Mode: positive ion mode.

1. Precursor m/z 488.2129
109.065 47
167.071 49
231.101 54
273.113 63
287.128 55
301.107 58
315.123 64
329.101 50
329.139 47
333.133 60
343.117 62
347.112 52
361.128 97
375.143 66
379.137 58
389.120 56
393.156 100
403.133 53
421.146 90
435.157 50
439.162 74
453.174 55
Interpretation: C22H34NO11+; most likely C22H30O11 as [M+NH4]+. No structure assigned. Retention time: 6.7 min.

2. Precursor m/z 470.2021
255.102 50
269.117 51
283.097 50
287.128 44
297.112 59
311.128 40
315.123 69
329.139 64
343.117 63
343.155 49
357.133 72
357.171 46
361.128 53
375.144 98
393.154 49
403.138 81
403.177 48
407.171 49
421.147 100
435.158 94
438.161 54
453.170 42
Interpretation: The ion is C22H32NO10+. Retention time: 6.7 min.

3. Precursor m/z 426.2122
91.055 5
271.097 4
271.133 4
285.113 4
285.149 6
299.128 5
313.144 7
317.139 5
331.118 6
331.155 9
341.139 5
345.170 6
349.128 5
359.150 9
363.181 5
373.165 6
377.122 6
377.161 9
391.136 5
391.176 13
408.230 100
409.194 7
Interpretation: C21H32NO8+; most likely C21H28O8 as [M+NH4]+. No structure assigned. Some main peaks are unassigned, so the spectrum may be mixed. Retention time: 6.7 min.

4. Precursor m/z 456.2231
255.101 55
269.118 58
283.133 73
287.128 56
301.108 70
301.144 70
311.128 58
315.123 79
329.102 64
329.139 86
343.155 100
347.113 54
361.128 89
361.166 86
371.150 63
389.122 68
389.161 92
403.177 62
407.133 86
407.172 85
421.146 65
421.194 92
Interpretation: C22H34NO9+; most likely C22H30O9 as [M+NH4]+. No structure assigned. Retention time: 6.7 min.

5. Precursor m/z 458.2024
215.107 37 C14H15O2+
243.102 46 C15H15O3+
257.118 45
271.097 52
275.128 43 C16H19O4+ (C5H13NO6 lost)
285.113 59
289.108 42
303.123 69
313.108 53 C18H17O5+ (C3H15NO5 lost)
317.139 57 C18H21O5+ (C3H11NO5 lost)
331.118 87 C18H19O6+ (C3H13NO4 lost)
345.134 65 C19H21O6+ (C2H11NO4 lost)
349.129 62 C18H21O7+ (C3H11NO3 lost)
359.113 49 C19H19O7+ (C2H13NO3 lost)
363.144 97 C19H23O7+ (C2H9NO3 lost)
377.123 39
377.161 45 C20H25O7+ (CH7NO3 lost)
391.139 94 C20H23O8+ (CH9NO2 lost)
395.172 37 C20H27O8+ (CH5NO2 lost)
409.149 100
423.161 78
441.175 39
Interpretation: The ion is C21H32NO10+. Confidence 1.00. Retention time: 6.7 min.

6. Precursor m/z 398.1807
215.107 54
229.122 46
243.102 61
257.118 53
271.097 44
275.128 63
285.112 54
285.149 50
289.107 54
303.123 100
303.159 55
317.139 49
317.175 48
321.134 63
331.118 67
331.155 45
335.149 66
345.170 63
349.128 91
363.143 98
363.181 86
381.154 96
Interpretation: The ion is C19H28NO8+. Retention time: 6.8 min.

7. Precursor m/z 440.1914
257.117 49 C16H17O3+ (C5H13NO6 lost)
285.113 58
299.128 52 C18H19O4+ (C3H11NO5 lost)
313.107 48 C18H17O5+ (C3H13NO4 lost)
317.139 53 C18H21O5+ (C3H9NO4 lost)
327.123 42 C19H19O5+ (C2H11NO4 lost)
327.160 62 C20H23O4+ (CH7NO5 lost)
331.118 44 C18H19O6+ (C3H11NO3 lost)
345.134 86 C19H21O6+ (C2H9NO3 lost)
345.171 55 C20H25O5+ (CH5NO4 lost)
359.149 44 C20H23O6+ (CH7NO3 lost)
363.145 69 C19H23O7+ (C2H7NO2 lost)
373.128 70
373.166 57
377.160 50 C20H25O7+ (CH5NO2 lost)
387.184 50
391.139 94 C20H23O8+ (CH7NO lost)
405.153 75
405.192 100
408.166 43 C20H26NO8+ (CH4O lost)
408.230 56
423.158 70
Interpretation: The ion is C21H30NO9+. Confidence 0.99. Retention time: 6.8 min.

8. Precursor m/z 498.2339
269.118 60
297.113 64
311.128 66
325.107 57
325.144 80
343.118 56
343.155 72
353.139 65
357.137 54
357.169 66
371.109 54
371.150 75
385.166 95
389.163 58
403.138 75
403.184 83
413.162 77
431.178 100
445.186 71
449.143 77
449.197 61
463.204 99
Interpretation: The ion is C24H36NO10+. Retention time: 6.8 min.

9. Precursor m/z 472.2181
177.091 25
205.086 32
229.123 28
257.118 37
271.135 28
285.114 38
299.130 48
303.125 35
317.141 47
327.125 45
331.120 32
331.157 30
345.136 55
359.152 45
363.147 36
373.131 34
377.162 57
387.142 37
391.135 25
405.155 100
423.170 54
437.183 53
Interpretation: C22H34NO10+; most likely C22H30O10 as [M+NH4]+. No structure assigned. Retention time: 6.8 min.

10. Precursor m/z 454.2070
239.108 35 C16H15O2+
253.123 41
257.118 35 C16H17O3+ (C6H15NO6 lost)
271.133 37 C17H19O3+ (C5H13NO6 lost)
281.118 48
285.113 37
299.129 66
313.144 57 C19H21O4+ (C3H11NO5 lost)
327.123 60 C19H19O5+ (C3H13NO4 lost)
331.155 40 C19H23O5+ (C3H9NO4 lost)
341.139 65 C20H21O5+ (C2H11NO4 lost)
345.134 53 C19H21O6+ (C3H11NO3 lost)
359.149 86 C20H23O6+ (C2H9NO3 lost)
373.165 45 C21H25O6+ (CH7NO3 lost)
377.161 47 C20H25O7+ (C2H7NO2 lost)
387.144 90 C21H23O7+ (CH9NO2 lost)
391.177 48 C21H27O7+ (CH5NO2 lost)
401.152 46
405.157 80 C21H25O8+ (CH7NO lost)
418.260 38
419.167 100
437.181 62 C22H29O9+ (NH3 lost)
Interpretation: The ion is C22H32NO9+. Confidence 1.00. Retention time: 6.8 min.

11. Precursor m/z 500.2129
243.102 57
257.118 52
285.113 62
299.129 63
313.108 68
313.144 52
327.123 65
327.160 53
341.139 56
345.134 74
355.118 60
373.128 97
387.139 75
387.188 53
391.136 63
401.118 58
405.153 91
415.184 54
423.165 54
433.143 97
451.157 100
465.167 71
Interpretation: The ion is C23H34NO11+. Retention time: 6.8 min.

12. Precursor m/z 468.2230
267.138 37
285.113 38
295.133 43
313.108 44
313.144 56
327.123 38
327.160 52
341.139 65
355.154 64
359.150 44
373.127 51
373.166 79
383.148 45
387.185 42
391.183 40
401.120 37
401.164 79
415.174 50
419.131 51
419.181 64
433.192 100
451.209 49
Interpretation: The ion is C23H34NO9+. Retention time: 6.8 min.

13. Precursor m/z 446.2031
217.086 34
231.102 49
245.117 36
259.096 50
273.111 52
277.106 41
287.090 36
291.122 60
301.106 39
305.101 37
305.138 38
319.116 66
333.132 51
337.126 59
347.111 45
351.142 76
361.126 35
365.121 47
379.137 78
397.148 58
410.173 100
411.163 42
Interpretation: Ion formula probably C20H32NO10+. Another ion of the same compound would help confirm this. Retention time: 6.9 min.

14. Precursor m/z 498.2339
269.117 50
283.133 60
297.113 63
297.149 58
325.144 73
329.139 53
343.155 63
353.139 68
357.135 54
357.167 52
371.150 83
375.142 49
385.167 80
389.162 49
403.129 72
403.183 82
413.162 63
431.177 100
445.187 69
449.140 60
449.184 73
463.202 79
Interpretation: C24H36NO10+; most likely C24H32O10 as [M+NH4]+. No structure assigned. Retention time: 6.9 min.

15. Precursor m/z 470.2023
126.055 42
152.071 40 C8H10NO2+
269.118 39
287.129 37 C17H19O4+ (C5H13NO6 lost)
297.113 51
301.108 35
315.123 55
325.108 40 C19H17O5+ (C3H15NO5 lost)
329.139 49 C19H21O5+ (C3H11NO5 lost)
343.118 49 C19H19O6+ (C3H13NO4 lost)
343.155 39 C20H23O5+ (C2H9NO5 lost)
357.133 56 C20H21O6+ (C2H11NO4 lost)
357.171 38 C21H25O5+ (CH7NO5 lost)
361.129 46 C19H21O7+ (C3H11NO3 lost)
375.144 72 C20H23O7+ (C2H9NO3 lost)
402.184 39
403.139 68
417.145 41
421.145 74
435.159 100
438.159 52
453.172 40
Interpretation: The ion is C22H32NO10+. Confidence 1.00. Retention time: 6.9 min.

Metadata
Source given for the study: environmental samples
MS platform: Q Exactive
Preparation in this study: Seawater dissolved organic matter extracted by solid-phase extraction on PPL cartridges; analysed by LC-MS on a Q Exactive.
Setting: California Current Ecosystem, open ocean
Material: seawater dissolved organic matter
Extract: solid-phase extraction, PPL cartridge
Project: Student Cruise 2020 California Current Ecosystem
Keywords: DOM, Ocean, CCE
MassIVE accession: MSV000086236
